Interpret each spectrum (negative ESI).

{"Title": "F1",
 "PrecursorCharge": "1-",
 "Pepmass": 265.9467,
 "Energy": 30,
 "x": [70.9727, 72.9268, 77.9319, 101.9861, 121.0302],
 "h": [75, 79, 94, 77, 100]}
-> Likely inorganic or metal-containing ion. Estimated probability 0.65. The spectrum may be mixed. Eluted at 1346 s.

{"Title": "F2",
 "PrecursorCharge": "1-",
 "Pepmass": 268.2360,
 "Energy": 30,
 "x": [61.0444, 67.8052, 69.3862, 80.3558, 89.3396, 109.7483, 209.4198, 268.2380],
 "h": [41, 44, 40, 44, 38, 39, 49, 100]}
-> Ion formula probably C17H31O2-. What was isolated is the M+1 isotope of that ion. Eluted at 1354 s.

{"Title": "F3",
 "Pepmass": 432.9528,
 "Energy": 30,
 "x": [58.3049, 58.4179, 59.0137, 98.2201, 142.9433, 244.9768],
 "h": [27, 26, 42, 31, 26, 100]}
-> Likely inorganic or metal-containing ion. This scan alone may not settle the call. Estimated probability 0.78. Eluted at 1357 s.

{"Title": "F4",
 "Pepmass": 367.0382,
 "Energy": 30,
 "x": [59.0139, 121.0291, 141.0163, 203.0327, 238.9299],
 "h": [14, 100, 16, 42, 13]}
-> No formula scored well. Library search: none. The spectrum may be mixed. Eluted at 1360 s.

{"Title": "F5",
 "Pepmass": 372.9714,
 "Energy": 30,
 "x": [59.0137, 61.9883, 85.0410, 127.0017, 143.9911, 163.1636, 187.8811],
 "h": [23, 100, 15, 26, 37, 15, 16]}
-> No formula scored well. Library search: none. The spectrum may be mixed. Eluted at 1373 s.

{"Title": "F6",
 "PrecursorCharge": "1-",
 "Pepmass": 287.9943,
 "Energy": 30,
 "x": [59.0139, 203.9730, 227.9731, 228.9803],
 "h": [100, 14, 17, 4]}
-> Mass differences fit C2H4O2 to 227.9731. Candidate ion formulas, none certain: C8H8N3O5P2- 0.49. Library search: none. Eluted at 1409 s.

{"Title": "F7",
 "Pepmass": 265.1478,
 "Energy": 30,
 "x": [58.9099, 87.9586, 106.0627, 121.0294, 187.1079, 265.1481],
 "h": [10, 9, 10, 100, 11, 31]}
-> Candidate ion formulas, none certain: C12H25O4S- 0.21. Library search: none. The spectrum may be mixed. Eluted at 1415 s.

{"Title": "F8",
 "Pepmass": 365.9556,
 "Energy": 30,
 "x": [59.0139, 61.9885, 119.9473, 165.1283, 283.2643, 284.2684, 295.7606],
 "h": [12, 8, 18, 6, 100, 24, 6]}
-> No formula scored well. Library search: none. The spectrum may be mixed. Eluted at 1426 s.

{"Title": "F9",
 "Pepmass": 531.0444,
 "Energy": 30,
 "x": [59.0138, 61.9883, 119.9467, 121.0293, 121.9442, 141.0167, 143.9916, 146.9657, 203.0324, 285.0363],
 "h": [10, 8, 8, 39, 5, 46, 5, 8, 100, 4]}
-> No formula scored well. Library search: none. Eluted at 1433 s.

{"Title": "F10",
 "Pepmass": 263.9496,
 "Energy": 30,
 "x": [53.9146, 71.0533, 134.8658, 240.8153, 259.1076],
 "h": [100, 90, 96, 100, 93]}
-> Likely inorganic or metal-containing ion. Estimated probability 0.65. Eluted at 1483 s.

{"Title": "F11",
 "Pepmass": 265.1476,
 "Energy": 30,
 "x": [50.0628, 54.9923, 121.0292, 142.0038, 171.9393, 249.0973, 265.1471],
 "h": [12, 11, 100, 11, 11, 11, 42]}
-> Candidate ion formulas, none certain: C12H25O4S- 0.28. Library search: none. The spectrum may be mixed. Eluted at 1537 s.

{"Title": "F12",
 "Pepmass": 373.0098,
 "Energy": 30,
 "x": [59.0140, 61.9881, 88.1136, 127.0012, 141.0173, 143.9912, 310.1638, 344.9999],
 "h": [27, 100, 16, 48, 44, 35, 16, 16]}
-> No formula scored well. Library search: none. Eluted at 1561 s.

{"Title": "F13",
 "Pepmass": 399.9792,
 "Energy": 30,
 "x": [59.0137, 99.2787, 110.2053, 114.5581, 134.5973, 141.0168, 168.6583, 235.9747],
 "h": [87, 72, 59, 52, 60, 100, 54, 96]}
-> Likely salt cluster ion: C8H14NO10PNa2K-. Estimated probability 0.83. The spectrum may be mixed. Eluted at 1574 s.

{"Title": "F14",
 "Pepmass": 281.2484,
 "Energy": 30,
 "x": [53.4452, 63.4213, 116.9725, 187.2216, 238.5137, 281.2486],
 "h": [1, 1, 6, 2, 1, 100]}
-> Ion formula probably C18H33O2-. This scan alone may not settle the call. Eluted at 1575 s.

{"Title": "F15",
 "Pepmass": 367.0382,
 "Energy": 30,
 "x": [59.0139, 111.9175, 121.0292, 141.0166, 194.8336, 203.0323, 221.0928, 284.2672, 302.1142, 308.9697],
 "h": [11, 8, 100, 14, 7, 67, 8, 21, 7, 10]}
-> No formula scored well. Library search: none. Eluted at 1577 s.

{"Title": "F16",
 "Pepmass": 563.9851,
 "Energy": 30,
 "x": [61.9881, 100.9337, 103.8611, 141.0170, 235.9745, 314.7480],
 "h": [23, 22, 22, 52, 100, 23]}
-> Likely inorganic or metal-containing ion. Estimated probability 0.65. The spectrum may be mixed. Eluted at 1582 s.

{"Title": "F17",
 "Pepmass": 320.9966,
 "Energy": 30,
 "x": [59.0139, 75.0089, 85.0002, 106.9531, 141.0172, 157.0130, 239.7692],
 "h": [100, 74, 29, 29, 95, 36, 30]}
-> Likely salt cluster ion: C8H12O8Na2K-. Estimated probability 0.96. The spectrum may be mixed. Eluted at 1585 s.

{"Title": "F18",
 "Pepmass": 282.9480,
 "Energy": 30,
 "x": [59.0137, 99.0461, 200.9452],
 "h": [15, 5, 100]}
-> Likely inorganic or metal-containing ion. Estimated probability 0.65. The spectrum may be mixed. Eluted at 1587 s.

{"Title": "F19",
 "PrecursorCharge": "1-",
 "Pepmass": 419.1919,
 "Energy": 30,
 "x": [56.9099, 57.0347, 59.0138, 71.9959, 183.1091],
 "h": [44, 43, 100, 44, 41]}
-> Ion formula probably C19H31O10-. Estimated probability 0.67. The spectrum may be mixed. Eluted at 1596 s.
Peak formulas, by exact mass: 57.0347: C3H5O- | 59.0138: C2H3O2-

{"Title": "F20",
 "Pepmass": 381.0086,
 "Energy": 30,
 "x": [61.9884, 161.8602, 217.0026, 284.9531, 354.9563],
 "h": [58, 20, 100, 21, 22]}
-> Candidate ion formulas, none certain: C9H10N4O11P- 0.22. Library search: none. The spectrum may be mixed. Eluted at 1615 s.

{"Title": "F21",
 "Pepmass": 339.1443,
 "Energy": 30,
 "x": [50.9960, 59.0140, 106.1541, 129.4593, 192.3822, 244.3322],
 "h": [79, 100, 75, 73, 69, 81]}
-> Ion formula probably C17H23O7-. This ion alone may not settle the call. Some main peaks are unassigned, so the spectrum may be mixed. The spectrum may be mixed. Eluted at 1620 s.

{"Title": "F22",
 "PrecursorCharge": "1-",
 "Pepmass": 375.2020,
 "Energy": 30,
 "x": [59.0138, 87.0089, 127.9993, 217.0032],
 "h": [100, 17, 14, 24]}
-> Ion formula probably C18H31O8-. Estimated probability 0.85. The spectrum may be mixed. Eluted at 1653 s.
Peak formulas, by exact mass: 59.0138: C2H3O2- | 87.0089: C3H3O3-

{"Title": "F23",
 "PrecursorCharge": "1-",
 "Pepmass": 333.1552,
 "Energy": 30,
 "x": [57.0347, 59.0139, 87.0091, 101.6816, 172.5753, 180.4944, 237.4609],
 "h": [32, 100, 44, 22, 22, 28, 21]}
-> Ion formula probably C15H25O8-. Estimated probability 0.57. Eluted at 1674 s.
Peak formulas, by exact mass: 57.0347: C3H5O- | 59.0139: C2H3O2- | 87.0091: C3H3O3-

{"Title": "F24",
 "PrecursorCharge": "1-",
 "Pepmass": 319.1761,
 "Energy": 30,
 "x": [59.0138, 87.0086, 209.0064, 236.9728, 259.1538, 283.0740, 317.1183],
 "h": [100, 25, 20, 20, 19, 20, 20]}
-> Ion formula probably C15H27O7-. This scan alone may not settle the call. Estimated probability 0.72. The spectrum may be mixed. Eluted at 1702 s.
Peak formulas, by exact mass: 59.0138: C2H3O2- | 87.0086: C3H3O3-

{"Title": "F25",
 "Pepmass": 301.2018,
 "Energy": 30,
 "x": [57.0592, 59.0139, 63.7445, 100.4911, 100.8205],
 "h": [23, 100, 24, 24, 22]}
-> Composition C16H29O5-; not identified further. This ion alone may not settle the call. Estimated probability 0.93. The spectrum may be mixed. Eluted at 1703 s.
Peak formulas, by exact mass: 59.0139: C2H3O2-

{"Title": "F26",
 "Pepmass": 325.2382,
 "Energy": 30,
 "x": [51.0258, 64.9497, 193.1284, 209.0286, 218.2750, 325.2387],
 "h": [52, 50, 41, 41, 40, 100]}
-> Composition C19H33O4-; not identified further. This ion alone may not settle the call. Some main peaks are unassigned, so the spectrum may be mixed. The spectrum may be mixed. Eluted at 1709 s.

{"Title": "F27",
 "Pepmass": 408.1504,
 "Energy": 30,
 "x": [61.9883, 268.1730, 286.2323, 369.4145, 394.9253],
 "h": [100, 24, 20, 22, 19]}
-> Candidate ion formulas, none certain: C16H26NO11- 0.28. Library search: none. Eluted at 1729 s.

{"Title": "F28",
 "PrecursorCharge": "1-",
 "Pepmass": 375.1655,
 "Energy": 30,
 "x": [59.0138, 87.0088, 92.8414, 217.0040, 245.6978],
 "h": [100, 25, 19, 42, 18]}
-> Ion formula probably C17H27O9-. Estimated probability 0.79. The spectrum may be mixed. Eluted at 1741 s.
Peak formulas, by exact mass: 59.0138: C2H3O2- | 87.0088: C3H3O3-

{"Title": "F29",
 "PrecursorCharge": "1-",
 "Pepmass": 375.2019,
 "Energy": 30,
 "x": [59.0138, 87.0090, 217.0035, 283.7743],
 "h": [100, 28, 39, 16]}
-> Ion formula probably C18H31O8-. Estimated probability 0.85. The spectrum may be mixed. Eluted at 1743 s.
Peak formulas, by exact mass: 59.0138: C2H3O2- | 87.0090: C3H3O3-

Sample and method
Instrument: Thermo Orbitrap ID-X Tribrid
Study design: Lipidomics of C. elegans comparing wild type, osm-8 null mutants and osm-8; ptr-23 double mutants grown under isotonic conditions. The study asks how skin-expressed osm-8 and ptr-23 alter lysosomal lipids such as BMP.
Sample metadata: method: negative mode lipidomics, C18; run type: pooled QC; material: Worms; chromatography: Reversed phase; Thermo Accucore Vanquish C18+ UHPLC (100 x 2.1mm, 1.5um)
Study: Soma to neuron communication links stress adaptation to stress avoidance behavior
